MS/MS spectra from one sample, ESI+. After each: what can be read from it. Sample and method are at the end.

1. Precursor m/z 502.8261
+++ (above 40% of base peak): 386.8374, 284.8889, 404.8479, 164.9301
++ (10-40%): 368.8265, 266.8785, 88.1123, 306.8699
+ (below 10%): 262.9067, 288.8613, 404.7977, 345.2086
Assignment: Reads as inorganic or metal-containing ion.

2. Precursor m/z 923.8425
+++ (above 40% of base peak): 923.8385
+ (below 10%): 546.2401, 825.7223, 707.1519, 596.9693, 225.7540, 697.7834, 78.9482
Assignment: Ion formula probably C59H112NaO5+. Another ion of the same compound would help confirm this.

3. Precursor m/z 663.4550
+++ (above 40% of base peak): 495.2663 [C30H40O4P+], 551.3304 [C34H48O4P+], 607.3954
+ (below 10%): 439.2045 [C26H32O4P+], 357.4088, 353.0140, 615.4276, 385.4533, 163.9094, 94.8866, 65.8994
Assignment: Likely Tris(2,4-di-tert-butylphenyl)phosphate, CC(C)(C)c1ccc(OP(=O)(Oc2ccc(C(C)(C)C)cc2C(C)(C)C)Oc2ccc(C(C)(C)C)cc2C(C)(C)C)c(C(C)(C)C)c1 (C42H63O4P, [M+H]+).
Ranked candidates for C42H63O4P [M+H]+: Tris(2,4-di-tert-butylphenyl)phosphate, CC(C)(C)c1ccc(OP(=O)(Oc2ccc(C(C)(C)C)cc2C(C)(C)C)Oc2ccc(C(C)(C)C)cc2C(C)(C)C)c(C(C)(C)C)c1: 0.80 | tris(3,5-ditert-butylphenyl) phosphate, CC(C)(C)c1cc(OP(=O)(Oc2cc(C(C)(C)C)cc(C(C)(C)C)c2)Oc2cc(C(C)(C)C)cc(C(C)(C)C)c2)cc(C(C)(C)C)c1: 0.04 | not listed: 0.16

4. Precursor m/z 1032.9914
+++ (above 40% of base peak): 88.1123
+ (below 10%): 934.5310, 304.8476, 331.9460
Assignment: Ion formula probably C66H130NO6+.

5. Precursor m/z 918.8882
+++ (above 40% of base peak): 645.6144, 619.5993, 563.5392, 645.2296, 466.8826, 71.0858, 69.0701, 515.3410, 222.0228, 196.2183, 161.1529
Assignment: Ion formula probably C59H116NO5+.

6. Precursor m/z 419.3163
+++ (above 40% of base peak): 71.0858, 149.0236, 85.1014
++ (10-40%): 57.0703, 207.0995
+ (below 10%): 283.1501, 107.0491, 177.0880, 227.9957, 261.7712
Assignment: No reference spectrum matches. Candidate ion formulas, none certain: C26H43O4+, score 0.87. The first would be C26H42O4 as [M+H]+. If C26H43O4+: fragment formulas: 149.0236 C8H5O3+, 107.0491 C7H7O+, 85.1014 C6H13+, 71.0858 C5H11+, 57.0703 C4H9+.

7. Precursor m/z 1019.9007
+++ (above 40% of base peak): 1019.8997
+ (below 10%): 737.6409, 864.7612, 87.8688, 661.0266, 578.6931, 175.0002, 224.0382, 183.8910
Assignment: The ion is C65H120NaO6+. Another ion of the same compound would help confirm this.

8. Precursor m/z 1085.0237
+++ (above 40% of base peak): 88.1123
+ (below 10%): 263.8998, 523.7299, 611.5259 [C37H71O6+], 618.4957, 424.4155 [C27H54NO2+], 544.7086, 410.1082, 176.0717 [C10H10NO2+], 173.0712
Assignment: Ion formula probably C70H134NO6+.

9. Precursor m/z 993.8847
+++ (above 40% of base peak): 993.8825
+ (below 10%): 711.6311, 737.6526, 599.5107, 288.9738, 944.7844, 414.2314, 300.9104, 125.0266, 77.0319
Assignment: The ion is C63H118NaO6+. Another ion of the same compound would help confirm this.

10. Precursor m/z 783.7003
+++ (above 40% of base peak): 783.6989 [C53H92NaO2+ precursor]
++ (10-40%): 415.3535 [C26H48NaO2+], 120.9491
+ (below 10%): 396.7716
Assignment: Tentatively the lipid CE 26:2 (C53H92O2, [M+Na]+). Another ion of the same compound would help confirm this.

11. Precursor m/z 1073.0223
+++ (above 40% of base peak): 102.1278
+ (below 10%): 85.1010 [C6H13+], 365.1818, 133.0891, 197.2467, 75.0474
Assignment: Ion formula probably C69H134NO6+.

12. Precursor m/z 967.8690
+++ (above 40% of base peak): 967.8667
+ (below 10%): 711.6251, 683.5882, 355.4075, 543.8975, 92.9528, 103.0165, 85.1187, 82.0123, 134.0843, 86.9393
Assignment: The ion is C61H116NaO6+. Another ion of the same compound would help confirm this.

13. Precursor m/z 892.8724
+++ (above 40% of base peak): 619.6014, 71.0857, 565.5582
++ (10-40%): 85.1012, 266.7300, 403.6570, 495.7814, 359.0014, 590.4822
Assignment: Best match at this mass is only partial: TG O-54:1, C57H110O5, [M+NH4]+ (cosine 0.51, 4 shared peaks). No confident formula. By mass alone: 85.1012 C6H13+, 71.0857 C5H11+.

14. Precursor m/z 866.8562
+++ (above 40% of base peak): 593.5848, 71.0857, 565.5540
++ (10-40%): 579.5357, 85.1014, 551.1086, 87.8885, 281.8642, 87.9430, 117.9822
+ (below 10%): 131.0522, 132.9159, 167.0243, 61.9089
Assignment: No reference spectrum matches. No confident formula. By mass alone: 85.1014 C6H13+, 71.0857 C5H11+.

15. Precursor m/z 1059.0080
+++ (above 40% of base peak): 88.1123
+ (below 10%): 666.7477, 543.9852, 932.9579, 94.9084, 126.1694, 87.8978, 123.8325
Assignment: Ion formula probably C68H132NO6+.

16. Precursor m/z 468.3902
+++ (above 40% of base peak): 283.1752 [C12H27O7+], 89.0599, 133.0858
++ (10-40%): 177.1126
+ (below 10%): 203.1804 [C15H23+], 464.6787, 179.1889, 105.0754, 87.0224
Assignment: C24H54NO7+; most likely C24H50O7 as [M+NH4]+. No structure assigned.
Ranked candidates for C24H50O7 [M+NH4]+: Hexaethylene glycol monododecyl ether, CCCCCCCCCCCCOCCOCCOCCOCCOCCOCCO: 0.15 | CCCCCCCCCCC(C)OCCOCCOCCOCCOCCOCCO (in silico): 0.05 | CCCCCCCC(CCCC)OCCOCCOCCOCCOCCOCCO: 0.04 | not listed: 0.76

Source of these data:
Organism or sample type: Homo sapiens
Mass spectrometer: Thermo Q Exactive Orbitrap
Preparation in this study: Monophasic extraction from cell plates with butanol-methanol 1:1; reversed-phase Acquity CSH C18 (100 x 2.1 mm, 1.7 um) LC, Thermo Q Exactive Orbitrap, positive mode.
Sample metadata: genotype: THEM6 knockout 2 (CRISPR); strain: 22Rv1; extract: butanol-methanol 1:1; material: prostate cancer cells; condition: 22rv1_T6_KO2
Project: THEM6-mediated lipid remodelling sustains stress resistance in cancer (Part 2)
